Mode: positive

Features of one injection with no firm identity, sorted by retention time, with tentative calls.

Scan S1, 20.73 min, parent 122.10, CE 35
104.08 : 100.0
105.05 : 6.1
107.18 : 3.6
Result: Ion formula probably C8H12N+. This spectrum alone may not be enough to confirm it.

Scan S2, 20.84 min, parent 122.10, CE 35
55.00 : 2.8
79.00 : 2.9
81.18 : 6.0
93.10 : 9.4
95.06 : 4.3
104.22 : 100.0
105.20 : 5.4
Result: Ion formula probably C8H12N+. This spectrum alone may not be enough to confirm it.

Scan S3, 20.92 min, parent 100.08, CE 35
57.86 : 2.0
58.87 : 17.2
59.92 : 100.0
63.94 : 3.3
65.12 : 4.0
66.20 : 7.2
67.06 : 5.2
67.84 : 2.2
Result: Ion formula probably C5H10NO+. This spectrum alone may not be enough to confirm it.

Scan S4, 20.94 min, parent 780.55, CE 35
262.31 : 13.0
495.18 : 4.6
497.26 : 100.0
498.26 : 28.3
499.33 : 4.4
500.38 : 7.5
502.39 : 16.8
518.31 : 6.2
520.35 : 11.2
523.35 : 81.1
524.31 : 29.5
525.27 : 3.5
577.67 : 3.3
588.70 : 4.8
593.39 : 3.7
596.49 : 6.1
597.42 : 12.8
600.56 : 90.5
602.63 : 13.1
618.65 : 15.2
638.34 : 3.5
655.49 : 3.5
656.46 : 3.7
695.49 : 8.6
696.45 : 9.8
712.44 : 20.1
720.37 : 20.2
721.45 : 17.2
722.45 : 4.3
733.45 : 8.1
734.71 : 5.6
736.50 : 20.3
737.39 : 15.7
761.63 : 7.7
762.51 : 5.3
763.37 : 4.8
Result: Ion formula probably C44H79NO8P+. This spectrum alone may not be enough to confirm it.

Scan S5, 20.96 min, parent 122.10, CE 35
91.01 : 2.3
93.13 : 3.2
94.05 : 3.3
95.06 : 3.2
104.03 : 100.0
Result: Ion formula probably C8H12N+. This spectrum alone may not be enough to confirm it.

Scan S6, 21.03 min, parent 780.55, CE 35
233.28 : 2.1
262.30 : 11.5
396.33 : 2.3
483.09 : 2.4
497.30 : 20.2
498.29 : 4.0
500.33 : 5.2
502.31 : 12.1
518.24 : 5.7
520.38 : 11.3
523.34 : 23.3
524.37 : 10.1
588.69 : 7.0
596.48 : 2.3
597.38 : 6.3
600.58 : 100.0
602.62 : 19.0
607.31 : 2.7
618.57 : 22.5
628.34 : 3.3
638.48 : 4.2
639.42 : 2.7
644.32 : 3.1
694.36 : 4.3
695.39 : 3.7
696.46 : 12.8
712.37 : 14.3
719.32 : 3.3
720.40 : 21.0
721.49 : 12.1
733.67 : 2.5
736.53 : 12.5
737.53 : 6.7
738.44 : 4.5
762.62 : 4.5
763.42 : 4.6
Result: Ion formula probably C44H79NO8P+. This spectrum alone may not be enough to confirm it.

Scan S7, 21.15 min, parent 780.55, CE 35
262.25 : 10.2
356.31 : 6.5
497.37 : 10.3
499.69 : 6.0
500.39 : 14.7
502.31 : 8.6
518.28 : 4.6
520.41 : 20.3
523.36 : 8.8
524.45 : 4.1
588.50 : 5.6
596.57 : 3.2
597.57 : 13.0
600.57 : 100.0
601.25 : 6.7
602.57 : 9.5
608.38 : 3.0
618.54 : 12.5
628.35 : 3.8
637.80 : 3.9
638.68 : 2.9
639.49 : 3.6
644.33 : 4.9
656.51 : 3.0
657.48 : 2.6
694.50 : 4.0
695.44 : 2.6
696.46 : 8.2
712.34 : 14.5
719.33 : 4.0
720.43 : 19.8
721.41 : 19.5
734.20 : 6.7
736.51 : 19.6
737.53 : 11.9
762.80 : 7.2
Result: Ion formula probably C44H79NO8P+. This spectrum alone may not be enough to confirm it.

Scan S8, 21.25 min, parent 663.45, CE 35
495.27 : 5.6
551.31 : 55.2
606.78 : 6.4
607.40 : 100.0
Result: Ion formula probably C42H64O4P+. This spectrum alone may not be enough to confirm it.

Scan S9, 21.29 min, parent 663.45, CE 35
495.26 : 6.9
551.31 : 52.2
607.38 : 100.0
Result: Ion formula probably C42H64O4P+. This spectrum alone may not be enough to confirm it.

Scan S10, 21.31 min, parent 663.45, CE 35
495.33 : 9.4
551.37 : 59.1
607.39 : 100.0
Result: [M+H]+ of C42H63O4P; a weak lead is Tris(2,4-di-tert-butylphenyl)phosphate, CC(C)(C)c1ccc(OP(=O)(Oc2ccc(C(C)(C)C)cc2C(C)(C)C)Oc2ccc(C(C)(C)C)cc2C(C)(C)C)c(C(C)(C)C)c1 or something close to it. This spectrum alone may not be enough to confirm it.
Structure candidates for C42H63O4P [M+H]+, most likely first: Tris(2,4-di-tert-butylphenyl)phosphate, CC(C)(C)c1ccc(OP(=O)(Oc2ccc(C(C)(C)C)cc2C(C)(C)C)Oc2ccc(C(C)(C)C)cc2C(C)(C)C)c(C(C)(C)C)c1, p=0.32; tris(3,5-ditert-butylphenyl) phosphate, CC(C)(C)c1cc(OP(=O)(Oc2cc(C(C)(C)C)cc(C(C)(C)C)c2)Oc2cc(C(C)(C)C)cc(C(C)(C)C)c2)cc(C(C)(C)C)c1, p=0.05; tris(2,4-dibutylphenyl) phosphate, CCCCc1ccc(OP(=O)(Oc2ccc(CCCC)cc2CCCC)Oc2ccc(CCCC)cc2CCCC)c(CCCC)c1, p=0.04; tris(2,6-ditert-butylphenyl) phosphate, CC(C)(C)c1cccc(C(C)(C)C)c1OP(=O)(Oc1c(C(C)(C)C)cccc1C(C)(C)C)Oc1c(C(C)(C)C)cccc1C(C)(C)C, p=0.03; tris[3,5-di(butan-2-yl)phenyl] phosphate, CCC(C)c1cc(OP(=O)(Oc2cc(C(C)CC)cc(C(C)CC)c2)Oc2cc(C(C)CC)cc(C(C)CC)c2)cc(C(C)CC)c1, p=0.03; none of these, p=0.53

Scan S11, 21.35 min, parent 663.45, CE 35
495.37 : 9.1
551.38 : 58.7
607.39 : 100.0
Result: [M+H]+ of C42H63O4P; a weak lead is Tris(2,4-di-tert-butylphenyl)phosphate, CC(C)(C)c1ccc(OP(=O)(Oc2ccc(C(C)(C)C)cc2C(C)(C)C)Oc2ccc(C(C)(C)C)cc2C(C)(C)C)c(C(C)(C)C)c1 or something close to it. This spectrum alone may not be enough to confirm it.
Structure candidates for C42H63O4P [M+H]+, most likely first: Tris(2,4-di-tert-butylphenyl)phosphate, CC(C)(C)c1ccc(OP(=O)(Oc2ccc(C(C)(C)C)cc2C(C)(C)C)Oc2ccc(C(C)(C)C)cc2C(C)(C)C)c(C(C)(C)C)c1, p=0.32; tris(3,5-ditert-butylphenyl) phosphate, CC(C)(C)c1cc(OP(=O)(Oc2cc(C(C)(C)C)cc(C(C)(C)C)c2)Oc2cc(C(C)(C)C)cc(C(C)(C)C)c2)cc(C(C)(C)C)c1, p=0.05; tris(2,4-dibutylphenyl) phosphate, CCCCc1ccc(OP(=O)(Oc2ccc(CCCC)cc2CCCC)Oc2ccc(CCCC)cc2CCCC)c(CCCC)c1, p=0.04; tris(2,6-ditert-butylphenyl) phosphate, CC(C)(C)c1cccc(C(C)(C)C)c1OP(=O)(Oc1c(C(C)(C)C)cccc1C(C)(C)C)Oc1c(C(C)(C)C)cccc1C(C)(C)C, p=0.03; tris[3,5-di(butan-2-yl)phenyl] phosphate, CCC(C)c1cc(OP(=O)(Oc2cc(C(C)CC)cc(C(C)CC)c2)Oc2cc(C(C)CC)cc(C(C)CC)c2)cc(C(C)CC)c1, p=0.03; none of these, p=0.53

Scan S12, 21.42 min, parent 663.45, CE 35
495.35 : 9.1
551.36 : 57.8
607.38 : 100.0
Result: Ion formula probably C42H64O4P+. This spectrum alone may not be enough to confirm it.

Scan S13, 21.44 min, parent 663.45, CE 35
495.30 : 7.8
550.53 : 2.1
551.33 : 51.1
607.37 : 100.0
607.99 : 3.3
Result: Ion formula probably C42H64O4P+. This spectrum alone may not be enough to confirm it.

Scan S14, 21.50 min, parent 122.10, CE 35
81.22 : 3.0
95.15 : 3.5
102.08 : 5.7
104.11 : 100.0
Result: Ion formula probably C8H12N+. This spectrum alone may not be enough to confirm it.

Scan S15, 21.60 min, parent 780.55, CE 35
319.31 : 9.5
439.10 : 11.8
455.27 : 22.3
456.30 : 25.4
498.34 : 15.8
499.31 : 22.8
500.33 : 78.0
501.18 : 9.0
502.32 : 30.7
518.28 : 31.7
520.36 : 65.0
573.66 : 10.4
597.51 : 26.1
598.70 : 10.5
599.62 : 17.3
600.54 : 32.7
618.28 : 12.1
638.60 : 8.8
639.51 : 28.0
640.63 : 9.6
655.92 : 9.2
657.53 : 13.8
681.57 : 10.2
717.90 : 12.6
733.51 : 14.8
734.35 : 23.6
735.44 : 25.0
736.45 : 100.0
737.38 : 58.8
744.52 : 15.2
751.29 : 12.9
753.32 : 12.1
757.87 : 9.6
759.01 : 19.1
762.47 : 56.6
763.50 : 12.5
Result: Ion formula probably C44H79NO8P+. This spectrum alone may not be enough to confirm it.

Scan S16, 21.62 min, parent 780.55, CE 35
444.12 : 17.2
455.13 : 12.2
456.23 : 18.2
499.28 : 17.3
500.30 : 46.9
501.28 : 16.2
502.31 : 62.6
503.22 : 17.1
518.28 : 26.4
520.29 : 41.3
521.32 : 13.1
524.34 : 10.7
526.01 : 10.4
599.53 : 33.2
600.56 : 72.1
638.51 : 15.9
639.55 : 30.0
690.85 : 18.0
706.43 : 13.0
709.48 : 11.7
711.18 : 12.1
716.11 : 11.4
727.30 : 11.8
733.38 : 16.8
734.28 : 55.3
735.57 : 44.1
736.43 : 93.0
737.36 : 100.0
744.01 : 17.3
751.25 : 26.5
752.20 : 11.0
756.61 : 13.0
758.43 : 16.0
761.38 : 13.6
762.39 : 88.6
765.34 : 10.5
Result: Ion formula probably C44H79NO8P+. This spectrum alone may not be enough to confirm it.
